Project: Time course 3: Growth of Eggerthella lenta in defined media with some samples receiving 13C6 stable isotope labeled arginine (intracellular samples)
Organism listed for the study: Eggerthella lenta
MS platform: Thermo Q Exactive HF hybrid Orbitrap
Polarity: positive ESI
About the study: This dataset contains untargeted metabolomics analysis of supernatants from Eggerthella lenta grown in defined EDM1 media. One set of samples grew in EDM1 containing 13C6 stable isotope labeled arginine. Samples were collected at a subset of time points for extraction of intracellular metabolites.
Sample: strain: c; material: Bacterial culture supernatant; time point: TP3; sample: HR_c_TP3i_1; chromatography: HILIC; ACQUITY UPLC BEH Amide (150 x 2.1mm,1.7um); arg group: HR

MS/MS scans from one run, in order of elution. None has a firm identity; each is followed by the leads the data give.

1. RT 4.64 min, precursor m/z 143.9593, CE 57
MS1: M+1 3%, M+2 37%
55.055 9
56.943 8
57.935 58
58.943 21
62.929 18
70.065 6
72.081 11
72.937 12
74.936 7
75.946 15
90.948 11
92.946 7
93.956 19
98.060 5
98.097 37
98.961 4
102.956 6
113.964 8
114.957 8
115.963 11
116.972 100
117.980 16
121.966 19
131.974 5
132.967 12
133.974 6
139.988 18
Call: Reads as inorganic or metal-containing ion.

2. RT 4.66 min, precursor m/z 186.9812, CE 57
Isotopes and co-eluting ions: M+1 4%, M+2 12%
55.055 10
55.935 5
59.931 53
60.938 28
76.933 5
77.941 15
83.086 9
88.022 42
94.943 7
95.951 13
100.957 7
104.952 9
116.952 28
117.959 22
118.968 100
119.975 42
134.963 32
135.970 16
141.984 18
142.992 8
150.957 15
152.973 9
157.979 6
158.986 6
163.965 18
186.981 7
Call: Reads as inorganic or metal-containing ion.

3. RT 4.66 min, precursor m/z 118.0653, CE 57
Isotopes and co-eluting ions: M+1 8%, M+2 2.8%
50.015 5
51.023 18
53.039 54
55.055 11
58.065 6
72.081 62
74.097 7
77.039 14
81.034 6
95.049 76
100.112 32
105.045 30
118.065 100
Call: The ion is C8H8N+.

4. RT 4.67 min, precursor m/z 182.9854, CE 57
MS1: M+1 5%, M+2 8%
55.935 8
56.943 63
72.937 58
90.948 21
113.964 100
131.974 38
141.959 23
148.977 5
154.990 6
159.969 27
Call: Reads as inorganic or metal-containing ion.

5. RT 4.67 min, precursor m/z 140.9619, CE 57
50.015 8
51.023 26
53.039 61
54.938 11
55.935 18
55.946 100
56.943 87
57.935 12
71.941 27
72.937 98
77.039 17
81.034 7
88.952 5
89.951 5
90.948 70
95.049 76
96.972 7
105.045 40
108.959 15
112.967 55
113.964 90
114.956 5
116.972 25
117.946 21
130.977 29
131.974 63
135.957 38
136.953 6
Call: Reads as inorganic or metal-containing ion. The spectrum may be mixed.

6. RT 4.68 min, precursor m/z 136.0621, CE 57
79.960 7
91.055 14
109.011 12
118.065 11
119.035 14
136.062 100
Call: Tentative composition C5H6N5+. This scan alone may not settle the call. The spectrum may be mixed.

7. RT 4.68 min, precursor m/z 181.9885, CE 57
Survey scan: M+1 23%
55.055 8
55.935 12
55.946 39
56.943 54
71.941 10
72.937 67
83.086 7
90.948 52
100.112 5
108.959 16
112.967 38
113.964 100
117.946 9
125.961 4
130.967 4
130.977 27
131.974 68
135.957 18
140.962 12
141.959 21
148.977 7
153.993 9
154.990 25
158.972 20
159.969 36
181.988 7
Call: Reads as inorganic or metal-containing ion.

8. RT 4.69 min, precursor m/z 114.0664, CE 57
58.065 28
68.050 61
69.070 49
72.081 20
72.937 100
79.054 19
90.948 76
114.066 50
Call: Tentative composition C4H8N3O+. The spectrum may be mixed.

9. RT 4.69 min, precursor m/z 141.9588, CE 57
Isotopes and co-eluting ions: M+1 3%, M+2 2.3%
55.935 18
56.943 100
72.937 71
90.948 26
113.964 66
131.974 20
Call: Reads as inorganic or metal-containing ion.

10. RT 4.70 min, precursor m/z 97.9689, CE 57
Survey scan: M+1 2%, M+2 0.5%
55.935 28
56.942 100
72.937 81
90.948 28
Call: Reads as inorganic or metal-containing ion.

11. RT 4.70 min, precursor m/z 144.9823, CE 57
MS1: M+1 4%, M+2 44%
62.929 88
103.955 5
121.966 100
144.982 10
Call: Reads as inorganic or metal-containing ion.

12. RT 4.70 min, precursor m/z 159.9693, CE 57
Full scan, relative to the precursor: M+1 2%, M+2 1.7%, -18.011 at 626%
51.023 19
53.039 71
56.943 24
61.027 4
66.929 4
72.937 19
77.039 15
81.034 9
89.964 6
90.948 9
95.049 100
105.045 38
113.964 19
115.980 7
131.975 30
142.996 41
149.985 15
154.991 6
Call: Neutral losses: CO to 131.975, CH2O2 to 113.964.

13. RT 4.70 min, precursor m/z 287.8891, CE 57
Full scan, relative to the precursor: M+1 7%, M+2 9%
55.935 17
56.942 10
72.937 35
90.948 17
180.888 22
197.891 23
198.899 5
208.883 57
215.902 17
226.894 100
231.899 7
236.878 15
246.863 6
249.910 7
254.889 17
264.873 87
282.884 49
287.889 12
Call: Reads as inorganic or metal-containing ion.

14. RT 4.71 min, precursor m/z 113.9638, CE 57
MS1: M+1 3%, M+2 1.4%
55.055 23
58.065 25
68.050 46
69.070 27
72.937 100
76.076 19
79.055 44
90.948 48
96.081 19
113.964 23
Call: Probably not a sample metabolite as such: iron adduct ion, FeC2H4NO+.

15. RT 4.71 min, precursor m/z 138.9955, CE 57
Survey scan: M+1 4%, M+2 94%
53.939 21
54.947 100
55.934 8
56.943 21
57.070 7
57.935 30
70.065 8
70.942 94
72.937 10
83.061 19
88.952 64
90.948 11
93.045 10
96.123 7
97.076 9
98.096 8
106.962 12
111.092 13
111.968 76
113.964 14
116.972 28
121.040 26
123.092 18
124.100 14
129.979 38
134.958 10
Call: Reads as inorganic or metal-containing ion.

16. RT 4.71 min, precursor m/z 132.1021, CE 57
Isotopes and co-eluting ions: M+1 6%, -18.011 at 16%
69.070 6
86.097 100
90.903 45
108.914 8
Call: [M+H]+ of C6H13NO2; a weak lead is Leucine, CC(C)CC(N)C(=O)O or something close to it. Likely class: Carboxylic acids and derivatives.
Ranked candidates for C6H13NO2 [M+H]+: Leucine, CC(C)CC(N)C(=O)O 55%; Isoleucine, CCC(C)C(N)C(=O)O 10%; other 35%
Peak formulas, by exact mass: 86.097 C5H12N+ (loss of CH2O2); 69.070 C5H9+ (loss of CH5NO2)

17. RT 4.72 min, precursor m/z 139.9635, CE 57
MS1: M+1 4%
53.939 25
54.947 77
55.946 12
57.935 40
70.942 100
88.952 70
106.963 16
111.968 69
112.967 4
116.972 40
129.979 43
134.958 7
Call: Reads as inorganic or metal-containing ion.

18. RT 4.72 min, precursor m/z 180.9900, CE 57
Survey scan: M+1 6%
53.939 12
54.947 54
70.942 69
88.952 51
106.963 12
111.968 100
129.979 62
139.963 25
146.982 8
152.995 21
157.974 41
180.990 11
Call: Reads as inorganic or metal-containing ion.

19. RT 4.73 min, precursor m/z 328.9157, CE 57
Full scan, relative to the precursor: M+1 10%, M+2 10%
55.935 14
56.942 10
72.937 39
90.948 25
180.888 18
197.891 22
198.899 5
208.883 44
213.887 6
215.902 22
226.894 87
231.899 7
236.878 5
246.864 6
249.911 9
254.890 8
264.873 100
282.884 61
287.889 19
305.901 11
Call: Reads as inorganic or metal-containing ion.
